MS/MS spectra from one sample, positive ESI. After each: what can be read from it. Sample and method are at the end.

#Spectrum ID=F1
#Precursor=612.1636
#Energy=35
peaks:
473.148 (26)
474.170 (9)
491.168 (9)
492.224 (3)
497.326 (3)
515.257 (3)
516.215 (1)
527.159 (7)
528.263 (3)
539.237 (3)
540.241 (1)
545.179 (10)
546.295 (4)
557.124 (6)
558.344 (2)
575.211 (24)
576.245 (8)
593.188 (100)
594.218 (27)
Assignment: Ion formula probably C27H31O16+. The selected precursor is its M+1 isotope peak. Observed at 2099 s.

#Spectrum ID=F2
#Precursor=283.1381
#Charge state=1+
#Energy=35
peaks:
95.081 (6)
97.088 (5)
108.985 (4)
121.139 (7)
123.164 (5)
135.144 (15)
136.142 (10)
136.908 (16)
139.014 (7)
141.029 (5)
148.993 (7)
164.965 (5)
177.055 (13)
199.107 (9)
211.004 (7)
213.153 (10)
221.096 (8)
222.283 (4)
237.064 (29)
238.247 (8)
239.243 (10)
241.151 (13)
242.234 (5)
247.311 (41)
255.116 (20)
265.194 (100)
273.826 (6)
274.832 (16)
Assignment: Small ions: 141.029 C5H5N2O3+, 139.014 C5H3N2O3+. Observed at 1631 s.

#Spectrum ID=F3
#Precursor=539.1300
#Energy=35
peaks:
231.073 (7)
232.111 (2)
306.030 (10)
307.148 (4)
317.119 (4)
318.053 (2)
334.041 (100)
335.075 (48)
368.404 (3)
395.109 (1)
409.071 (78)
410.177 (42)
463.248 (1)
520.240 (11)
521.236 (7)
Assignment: Tentative formulas, best first: C18H29N4O11P2+ (84% of fragment height). The spectrum may be mixed. Observed at 1510 s.

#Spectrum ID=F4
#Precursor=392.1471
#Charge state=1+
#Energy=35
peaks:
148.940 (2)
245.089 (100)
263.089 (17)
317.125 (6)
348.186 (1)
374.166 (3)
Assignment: Tentative formulas, best first: C16H27NO8P+ (79% of fragment height). Observed at 1897 s.

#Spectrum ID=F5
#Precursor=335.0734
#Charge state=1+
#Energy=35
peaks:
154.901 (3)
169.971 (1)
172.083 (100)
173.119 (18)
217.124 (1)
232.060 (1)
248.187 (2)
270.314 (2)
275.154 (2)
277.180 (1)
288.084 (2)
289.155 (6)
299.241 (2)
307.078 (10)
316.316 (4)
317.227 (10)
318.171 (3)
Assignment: Losses from the precursor: CO to 307.078. Observed at 1573 s.

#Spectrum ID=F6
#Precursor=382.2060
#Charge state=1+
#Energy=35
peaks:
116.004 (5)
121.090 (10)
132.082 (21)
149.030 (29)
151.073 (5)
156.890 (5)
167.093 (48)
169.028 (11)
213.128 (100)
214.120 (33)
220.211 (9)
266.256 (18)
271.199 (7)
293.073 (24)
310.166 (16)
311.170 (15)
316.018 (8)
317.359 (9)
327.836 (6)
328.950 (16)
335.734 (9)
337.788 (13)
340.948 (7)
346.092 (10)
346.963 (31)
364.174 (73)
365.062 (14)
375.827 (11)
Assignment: Tentative formulas, best first: C16H32NO9+ (35% of fragment height). Observed at 1524 s.

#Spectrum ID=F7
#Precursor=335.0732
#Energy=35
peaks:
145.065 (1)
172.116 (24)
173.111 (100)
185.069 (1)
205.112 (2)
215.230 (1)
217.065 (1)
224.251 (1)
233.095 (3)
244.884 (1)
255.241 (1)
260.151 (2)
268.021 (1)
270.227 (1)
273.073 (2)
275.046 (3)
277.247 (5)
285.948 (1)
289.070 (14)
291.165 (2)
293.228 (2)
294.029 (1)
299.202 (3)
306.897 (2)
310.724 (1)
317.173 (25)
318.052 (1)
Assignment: Tentative formulas, best first: C12H19N2O5S2+ (42% of fragment height). Observed at 1543 s.

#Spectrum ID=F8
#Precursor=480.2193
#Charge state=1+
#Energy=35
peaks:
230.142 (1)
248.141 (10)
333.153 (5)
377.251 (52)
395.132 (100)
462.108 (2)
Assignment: Tentative formulas, best first: C20H38N3O6S2+ (95% of fragment height). Observed at 1911 s.

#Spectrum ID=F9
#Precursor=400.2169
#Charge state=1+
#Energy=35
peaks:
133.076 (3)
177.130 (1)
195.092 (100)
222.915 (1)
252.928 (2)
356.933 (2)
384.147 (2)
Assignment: Unassigned. Observed at 1679 s.

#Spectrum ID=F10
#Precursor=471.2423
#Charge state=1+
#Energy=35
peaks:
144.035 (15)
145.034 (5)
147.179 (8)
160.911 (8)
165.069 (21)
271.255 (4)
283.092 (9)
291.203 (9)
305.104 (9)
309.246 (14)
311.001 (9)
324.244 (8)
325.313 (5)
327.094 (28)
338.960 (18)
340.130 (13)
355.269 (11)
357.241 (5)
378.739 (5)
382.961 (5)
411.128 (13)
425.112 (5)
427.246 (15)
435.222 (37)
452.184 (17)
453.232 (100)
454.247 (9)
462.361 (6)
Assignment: Losses from the precursor: H2O to 453.232, 2 H2O to 435.222. Observed at 2145 s.

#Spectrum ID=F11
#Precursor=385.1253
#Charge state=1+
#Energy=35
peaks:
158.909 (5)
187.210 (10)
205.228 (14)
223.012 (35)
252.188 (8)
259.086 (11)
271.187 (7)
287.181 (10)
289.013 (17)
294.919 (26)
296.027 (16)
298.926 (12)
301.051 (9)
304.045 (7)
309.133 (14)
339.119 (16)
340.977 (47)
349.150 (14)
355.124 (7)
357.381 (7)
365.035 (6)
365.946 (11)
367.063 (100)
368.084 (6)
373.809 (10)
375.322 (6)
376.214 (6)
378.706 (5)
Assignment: Losses from the precursor: HCl to 349.150, CH2O2 to 339.119. Observed at 1917 s.

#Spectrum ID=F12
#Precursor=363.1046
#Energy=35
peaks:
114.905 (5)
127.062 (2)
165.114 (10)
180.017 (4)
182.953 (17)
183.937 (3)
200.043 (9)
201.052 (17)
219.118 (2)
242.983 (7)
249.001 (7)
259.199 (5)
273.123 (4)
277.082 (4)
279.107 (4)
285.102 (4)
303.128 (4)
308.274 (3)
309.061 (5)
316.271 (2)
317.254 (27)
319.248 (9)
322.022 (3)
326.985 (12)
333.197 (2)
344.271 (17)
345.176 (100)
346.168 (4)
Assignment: Ion formula probably C16H20NaO8+. Much of the strong signal is not assigned to this ion. Observed at 2093 s.

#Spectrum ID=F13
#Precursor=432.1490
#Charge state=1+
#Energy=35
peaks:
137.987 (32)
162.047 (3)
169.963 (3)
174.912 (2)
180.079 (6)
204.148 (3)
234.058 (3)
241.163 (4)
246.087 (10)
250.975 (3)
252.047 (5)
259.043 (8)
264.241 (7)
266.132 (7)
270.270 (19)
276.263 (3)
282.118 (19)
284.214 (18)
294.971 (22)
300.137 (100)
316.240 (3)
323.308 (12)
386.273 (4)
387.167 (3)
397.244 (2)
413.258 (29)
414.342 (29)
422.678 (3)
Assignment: Tentative formulas, best first: C23H28ClNO3P+ (50% of fragment height). Observed at 1772 s.

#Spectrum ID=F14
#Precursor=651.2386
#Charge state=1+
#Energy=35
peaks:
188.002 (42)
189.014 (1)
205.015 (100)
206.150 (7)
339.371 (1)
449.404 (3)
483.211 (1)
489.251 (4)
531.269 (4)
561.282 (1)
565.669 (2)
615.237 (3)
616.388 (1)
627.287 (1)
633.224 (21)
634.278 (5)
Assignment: Tentative formulas, best first: C34H39N2O9S+ (70% of fragment height). Observed at 2032 s.

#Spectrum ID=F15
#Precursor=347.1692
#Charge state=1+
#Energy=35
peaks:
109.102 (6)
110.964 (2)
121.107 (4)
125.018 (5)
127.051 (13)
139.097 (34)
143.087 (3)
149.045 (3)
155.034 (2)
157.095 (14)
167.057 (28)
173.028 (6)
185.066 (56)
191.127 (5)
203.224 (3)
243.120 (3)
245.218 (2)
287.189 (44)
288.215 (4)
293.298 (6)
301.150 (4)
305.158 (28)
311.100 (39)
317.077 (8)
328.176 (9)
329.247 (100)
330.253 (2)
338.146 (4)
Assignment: Losses from the precursor: C2H2O to 305.158. Small ions: 127.051 C5H7N2O2+, 109.102 C8H13+. Observed at 1916 s.

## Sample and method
Listed for the study as a whole: Petroselinum crispum, blank sample
Acquired on: LTQ-FT (Thermo Fisher Scientific)
This injection: organism: Petroselinum crispum; cultivar: Paramount; tissue: shoot
Dataset: LC-MS analysis of parsley
Accession: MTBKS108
